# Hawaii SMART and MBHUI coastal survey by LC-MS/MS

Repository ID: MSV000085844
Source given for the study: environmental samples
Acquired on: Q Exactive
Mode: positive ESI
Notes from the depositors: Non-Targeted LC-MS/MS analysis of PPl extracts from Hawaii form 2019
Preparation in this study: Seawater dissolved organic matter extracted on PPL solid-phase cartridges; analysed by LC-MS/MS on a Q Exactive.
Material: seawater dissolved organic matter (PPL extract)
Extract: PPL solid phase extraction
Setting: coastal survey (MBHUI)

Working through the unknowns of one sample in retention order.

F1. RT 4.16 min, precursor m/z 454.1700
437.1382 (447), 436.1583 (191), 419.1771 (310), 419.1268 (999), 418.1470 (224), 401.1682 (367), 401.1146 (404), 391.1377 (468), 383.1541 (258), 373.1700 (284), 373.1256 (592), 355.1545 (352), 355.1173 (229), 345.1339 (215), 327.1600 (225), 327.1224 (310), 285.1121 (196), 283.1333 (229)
No formula scored well. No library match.

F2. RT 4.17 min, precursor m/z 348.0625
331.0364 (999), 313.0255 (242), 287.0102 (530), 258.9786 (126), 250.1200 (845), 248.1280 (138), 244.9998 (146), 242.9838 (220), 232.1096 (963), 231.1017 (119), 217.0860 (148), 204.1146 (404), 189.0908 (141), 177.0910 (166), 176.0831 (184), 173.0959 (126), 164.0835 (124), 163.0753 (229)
Losses from the precursor: NH3 to 331.0364, H2O + NH3 to 313.0255. No formula scored well. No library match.

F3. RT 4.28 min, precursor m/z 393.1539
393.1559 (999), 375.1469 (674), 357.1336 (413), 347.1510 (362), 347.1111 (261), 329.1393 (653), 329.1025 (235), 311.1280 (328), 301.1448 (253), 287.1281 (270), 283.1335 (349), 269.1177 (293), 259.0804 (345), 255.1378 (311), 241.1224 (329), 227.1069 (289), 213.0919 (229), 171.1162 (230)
Likely formula C20H24O8 ([M+H]+, ion C20H25O8+).
Peak assignments: 393.1559 C20H25O8+ (precursor) | 357.1336 C20H21O6+ (loss of 2 H2O) | 347.1510 C19H23O6+ (loss of CH2O2) | 329.1393 C19H21O5+ (loss of CH2O2 + H2O) | 329.1025 C18H17O6+ (loss of C2H8O2) | 311.1280 C19H19O4+ (loss of CH6O4) | 301.1448 C18H21O4+ (loss of C2H4O4) | 287.1281 C17H19O4+ | 283.1335 C18H19O3+ | 269.1177 C17H17O3+ | 255.1378 C17H19O2+ | 241.1224 C16H17O2+ | 227.1069 C15H15O2+ | 213.0919 C14H13O2+
